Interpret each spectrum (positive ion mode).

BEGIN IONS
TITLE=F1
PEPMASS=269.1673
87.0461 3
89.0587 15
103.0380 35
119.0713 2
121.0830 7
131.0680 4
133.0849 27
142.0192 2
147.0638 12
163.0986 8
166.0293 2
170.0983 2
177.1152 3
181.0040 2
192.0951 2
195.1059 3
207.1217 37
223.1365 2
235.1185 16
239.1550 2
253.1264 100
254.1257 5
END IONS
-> No annotation. Retention 1.8 min.

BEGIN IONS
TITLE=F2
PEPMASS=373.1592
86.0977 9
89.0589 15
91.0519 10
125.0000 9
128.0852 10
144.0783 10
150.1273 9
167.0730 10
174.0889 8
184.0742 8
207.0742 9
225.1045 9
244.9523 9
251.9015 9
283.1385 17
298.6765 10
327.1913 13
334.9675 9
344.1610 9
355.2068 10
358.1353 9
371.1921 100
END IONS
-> Ion formula probably C14H26N2NaO8+. Another ion of the same compound would help confirm this. Retention 2.0 min.

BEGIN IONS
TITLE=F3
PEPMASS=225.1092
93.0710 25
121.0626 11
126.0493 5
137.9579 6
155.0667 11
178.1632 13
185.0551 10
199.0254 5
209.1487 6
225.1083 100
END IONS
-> Ion formula probably C10H18NaO4+. Another ion of the same compound would help confirm this. Retention 3.4 min.

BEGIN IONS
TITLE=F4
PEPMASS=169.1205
93.0679 2
99.0817 7
118.0510 2
125.9860 2
141.0655 2
141.0830 3
141.1268 100 C9H17O+ (CO lost)
142.1272 4
151.0989 10
153.1338 4
169.1214 28 C10H17O2+ (precursor)
END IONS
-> Composition C10H17O2+; not identified further. A better scan would help confirm this. Estimated probability 0.95. Retention 4.0 min.
Candidates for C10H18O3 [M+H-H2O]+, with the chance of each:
- 5-Oxodecanoic acid, CCCCCC(=O)CCCC(=O)O (0.10)
- something else (0.90)

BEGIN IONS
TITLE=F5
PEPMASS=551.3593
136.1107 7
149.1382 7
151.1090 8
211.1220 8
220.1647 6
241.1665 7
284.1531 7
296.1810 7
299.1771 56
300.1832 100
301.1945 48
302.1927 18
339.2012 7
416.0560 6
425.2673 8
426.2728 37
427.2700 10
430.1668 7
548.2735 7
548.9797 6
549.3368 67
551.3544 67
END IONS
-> Fragments with one fitting formula: 149.1382 C5H17N4O+, 136.1107 C9H14N+. Retention 4.2 min.

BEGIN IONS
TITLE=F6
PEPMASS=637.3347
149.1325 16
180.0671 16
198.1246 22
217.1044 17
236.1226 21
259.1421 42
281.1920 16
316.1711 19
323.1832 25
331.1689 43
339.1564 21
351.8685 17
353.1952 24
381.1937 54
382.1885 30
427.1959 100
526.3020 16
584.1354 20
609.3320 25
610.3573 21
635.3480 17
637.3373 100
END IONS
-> Fragments with one fitting formula: 149.1325 C11H17+. Retention 4.3 min.

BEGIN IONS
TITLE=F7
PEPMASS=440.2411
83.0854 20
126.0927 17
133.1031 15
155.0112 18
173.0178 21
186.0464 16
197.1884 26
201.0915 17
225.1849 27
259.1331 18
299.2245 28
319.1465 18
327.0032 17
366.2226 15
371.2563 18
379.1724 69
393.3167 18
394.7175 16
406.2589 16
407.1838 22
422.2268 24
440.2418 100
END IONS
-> Neutral losses: H2O to 422.2268. Fragments with one fitting formula: 83.0854 C6H11+. Candidate ion formulas, none certain: C18H38N3O7S+, score 0.19. Retention 4.5 min.

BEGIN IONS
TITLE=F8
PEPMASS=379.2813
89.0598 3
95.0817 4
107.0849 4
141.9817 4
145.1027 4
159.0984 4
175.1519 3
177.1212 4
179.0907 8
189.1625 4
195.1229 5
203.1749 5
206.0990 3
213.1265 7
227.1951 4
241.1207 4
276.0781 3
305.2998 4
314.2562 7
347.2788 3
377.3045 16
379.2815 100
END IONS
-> Fragments with one fitting formula: 107.0849 C8H11+, 89.0598 C4H9O2+. Possible markers: 89.0598 (polyethylene glycol unit). Retention 7.7 min.

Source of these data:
Organism or sample type: Homo sapiens
Mass spectrometer: maXis
Study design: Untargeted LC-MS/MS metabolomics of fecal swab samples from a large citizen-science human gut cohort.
Material: feces
Extract: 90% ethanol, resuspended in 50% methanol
Title: AmericanGut3K dataset
